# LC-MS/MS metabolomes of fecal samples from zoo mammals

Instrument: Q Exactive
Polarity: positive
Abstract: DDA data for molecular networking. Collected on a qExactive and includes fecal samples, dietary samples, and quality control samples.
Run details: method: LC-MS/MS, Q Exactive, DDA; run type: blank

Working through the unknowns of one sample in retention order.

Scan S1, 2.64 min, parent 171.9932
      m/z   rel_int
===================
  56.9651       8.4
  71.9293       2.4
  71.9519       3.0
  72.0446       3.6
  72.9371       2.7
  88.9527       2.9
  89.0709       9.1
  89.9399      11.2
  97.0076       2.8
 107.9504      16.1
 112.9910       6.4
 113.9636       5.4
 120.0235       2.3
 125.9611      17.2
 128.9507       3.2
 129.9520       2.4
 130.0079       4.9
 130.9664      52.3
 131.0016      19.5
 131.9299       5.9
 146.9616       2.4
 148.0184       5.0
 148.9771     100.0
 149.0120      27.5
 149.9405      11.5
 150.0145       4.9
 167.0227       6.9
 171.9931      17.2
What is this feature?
Reads as inorganic or metal-containing ion. Estimated probability 0.80.

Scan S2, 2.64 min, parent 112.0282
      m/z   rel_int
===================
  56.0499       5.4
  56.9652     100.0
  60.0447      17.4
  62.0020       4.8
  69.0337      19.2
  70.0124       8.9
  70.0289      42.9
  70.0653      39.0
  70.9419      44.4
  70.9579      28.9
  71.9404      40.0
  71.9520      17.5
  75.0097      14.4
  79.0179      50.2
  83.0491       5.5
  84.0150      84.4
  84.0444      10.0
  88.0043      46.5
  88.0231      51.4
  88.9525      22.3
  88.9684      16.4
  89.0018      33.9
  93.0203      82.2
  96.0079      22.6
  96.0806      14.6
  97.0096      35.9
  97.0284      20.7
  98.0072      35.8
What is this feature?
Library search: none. No confident formula.

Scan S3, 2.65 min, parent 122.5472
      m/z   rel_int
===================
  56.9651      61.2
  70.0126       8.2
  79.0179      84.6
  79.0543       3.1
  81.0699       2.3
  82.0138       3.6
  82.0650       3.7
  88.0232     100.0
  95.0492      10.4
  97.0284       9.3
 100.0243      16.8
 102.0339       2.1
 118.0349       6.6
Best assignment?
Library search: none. No confident formula.

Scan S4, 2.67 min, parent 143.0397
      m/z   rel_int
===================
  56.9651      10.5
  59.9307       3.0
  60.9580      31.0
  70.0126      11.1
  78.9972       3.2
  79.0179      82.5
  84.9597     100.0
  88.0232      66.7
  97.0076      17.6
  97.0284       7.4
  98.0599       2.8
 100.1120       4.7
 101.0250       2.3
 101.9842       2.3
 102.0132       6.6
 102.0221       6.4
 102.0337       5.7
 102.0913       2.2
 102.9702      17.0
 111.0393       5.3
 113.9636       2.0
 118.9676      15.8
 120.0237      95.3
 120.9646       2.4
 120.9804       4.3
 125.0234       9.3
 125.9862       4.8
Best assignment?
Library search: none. No confident formula.

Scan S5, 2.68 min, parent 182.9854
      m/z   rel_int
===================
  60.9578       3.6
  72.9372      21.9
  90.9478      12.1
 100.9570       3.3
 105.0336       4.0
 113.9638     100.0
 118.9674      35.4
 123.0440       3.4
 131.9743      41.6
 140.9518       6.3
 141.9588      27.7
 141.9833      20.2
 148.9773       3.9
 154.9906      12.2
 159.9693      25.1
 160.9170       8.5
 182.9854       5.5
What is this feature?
Reads as inorganic or metal-containing ion. Estimated probability 0.80.

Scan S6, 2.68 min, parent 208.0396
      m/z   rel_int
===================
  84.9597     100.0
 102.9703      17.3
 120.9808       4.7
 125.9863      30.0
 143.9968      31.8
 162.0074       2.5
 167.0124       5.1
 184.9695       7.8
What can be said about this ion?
Probably not a sample metabolite as such: calcium adduct ion, CaC7H10N3O2+. Estimated probability 0.80.

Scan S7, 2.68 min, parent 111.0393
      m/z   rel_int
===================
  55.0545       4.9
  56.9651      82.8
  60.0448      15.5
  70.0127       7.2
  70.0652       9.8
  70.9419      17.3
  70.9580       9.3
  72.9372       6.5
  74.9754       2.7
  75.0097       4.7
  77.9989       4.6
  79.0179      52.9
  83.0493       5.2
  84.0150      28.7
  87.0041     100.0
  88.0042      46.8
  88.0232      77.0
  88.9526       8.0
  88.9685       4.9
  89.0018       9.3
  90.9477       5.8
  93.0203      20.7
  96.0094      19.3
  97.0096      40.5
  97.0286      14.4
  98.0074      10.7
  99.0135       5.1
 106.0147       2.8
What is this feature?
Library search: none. No confident formula.

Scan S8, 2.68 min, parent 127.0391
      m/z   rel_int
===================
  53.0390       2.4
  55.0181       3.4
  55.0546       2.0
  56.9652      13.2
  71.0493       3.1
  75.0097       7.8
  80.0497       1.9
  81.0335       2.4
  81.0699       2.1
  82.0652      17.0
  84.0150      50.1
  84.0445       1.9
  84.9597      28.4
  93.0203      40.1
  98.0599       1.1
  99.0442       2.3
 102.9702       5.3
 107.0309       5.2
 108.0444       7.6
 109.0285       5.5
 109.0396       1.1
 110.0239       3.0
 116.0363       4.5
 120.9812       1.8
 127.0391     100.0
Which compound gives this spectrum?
Tentative composition C6H7O3+. Some main peaks are unassigned, so the spectrum may be mixed.
